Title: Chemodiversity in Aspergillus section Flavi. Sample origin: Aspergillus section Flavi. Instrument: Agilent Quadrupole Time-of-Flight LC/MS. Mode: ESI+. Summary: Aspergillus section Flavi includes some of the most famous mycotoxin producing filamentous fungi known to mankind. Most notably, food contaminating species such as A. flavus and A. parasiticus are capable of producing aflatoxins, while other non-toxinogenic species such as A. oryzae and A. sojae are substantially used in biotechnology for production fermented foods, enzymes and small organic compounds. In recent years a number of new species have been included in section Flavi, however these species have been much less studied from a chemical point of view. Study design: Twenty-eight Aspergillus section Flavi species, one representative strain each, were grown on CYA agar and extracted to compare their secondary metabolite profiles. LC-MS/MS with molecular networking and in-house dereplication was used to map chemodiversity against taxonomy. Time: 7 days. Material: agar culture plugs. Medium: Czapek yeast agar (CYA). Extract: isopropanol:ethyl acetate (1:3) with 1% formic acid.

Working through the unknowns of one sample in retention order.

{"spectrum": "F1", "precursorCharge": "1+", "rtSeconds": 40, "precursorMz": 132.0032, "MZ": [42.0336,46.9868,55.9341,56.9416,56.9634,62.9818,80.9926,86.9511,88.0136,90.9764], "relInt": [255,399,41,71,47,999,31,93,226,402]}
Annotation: Reads as inorganic or metal-containing ion. (p = 0.80)

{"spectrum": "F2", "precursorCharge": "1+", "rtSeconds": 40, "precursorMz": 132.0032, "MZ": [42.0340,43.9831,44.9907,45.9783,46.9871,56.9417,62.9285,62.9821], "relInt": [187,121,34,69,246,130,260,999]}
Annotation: Reads as inorganic or metal-containing ion. This scan alone may not settle the call. (p = 0.78)

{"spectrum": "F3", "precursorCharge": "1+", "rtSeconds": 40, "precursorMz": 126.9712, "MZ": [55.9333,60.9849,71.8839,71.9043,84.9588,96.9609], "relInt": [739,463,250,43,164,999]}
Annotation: Reads as inorganic or metal-containing ion. (p = 0.80)

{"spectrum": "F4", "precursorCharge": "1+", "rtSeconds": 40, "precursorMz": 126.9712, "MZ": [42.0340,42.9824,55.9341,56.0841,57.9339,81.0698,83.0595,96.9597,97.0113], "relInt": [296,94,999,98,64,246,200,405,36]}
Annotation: Ion formula probably C3H5Cl2O+. This scan alone may not settle the call. Some main peaks are unassigned, so the spectrum may be mixed.

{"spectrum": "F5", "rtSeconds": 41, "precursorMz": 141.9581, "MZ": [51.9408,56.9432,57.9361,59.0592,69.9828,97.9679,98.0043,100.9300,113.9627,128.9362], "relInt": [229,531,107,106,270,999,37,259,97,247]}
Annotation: Reads as inorganic or metal-containing ion. (p = 0.80)

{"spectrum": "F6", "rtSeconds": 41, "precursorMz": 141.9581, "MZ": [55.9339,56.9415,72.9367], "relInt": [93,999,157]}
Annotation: Reads as inorganic or metal-containing ion. (p = 0.80)

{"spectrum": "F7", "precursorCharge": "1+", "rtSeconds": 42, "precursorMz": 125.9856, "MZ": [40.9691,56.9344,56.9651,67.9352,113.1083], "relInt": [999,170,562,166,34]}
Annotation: Reads as inorganic or metal-containing ion. (p = 0.80)

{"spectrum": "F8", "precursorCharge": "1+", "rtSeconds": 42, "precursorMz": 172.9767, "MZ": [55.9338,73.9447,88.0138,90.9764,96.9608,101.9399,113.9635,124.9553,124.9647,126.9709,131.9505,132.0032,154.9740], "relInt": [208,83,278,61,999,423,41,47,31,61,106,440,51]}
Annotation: Reads as inorganic or metal-containing ion. (p = 0.80)
